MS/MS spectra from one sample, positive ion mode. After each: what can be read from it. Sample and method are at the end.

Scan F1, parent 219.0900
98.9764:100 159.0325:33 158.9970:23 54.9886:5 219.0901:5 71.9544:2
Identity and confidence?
Reads as metal adduct ion. Estimated probability 0.71. RT 18.5 min.

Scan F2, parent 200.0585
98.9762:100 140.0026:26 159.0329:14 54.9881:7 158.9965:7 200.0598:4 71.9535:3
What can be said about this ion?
Reads as calcium adduct ion (CaC7H14NO3+). Estimated probability 0.58. RT 18.5 min.

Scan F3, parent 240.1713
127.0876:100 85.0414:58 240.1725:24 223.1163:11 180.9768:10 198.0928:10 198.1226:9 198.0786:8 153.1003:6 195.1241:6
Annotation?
Low-mass fragments fit 127.0876 C6H11N2O+. RT 18.5 min.

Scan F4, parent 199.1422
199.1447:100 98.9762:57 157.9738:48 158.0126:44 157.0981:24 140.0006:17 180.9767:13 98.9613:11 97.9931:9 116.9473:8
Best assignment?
Unassigned. RT 18.5 min.

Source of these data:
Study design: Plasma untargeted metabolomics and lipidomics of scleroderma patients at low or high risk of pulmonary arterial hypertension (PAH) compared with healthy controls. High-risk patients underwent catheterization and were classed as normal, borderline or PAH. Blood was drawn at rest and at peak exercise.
This injection: method: reversed-phase LC-MS, positive mode, QTOF; run type: pooled QC
Project: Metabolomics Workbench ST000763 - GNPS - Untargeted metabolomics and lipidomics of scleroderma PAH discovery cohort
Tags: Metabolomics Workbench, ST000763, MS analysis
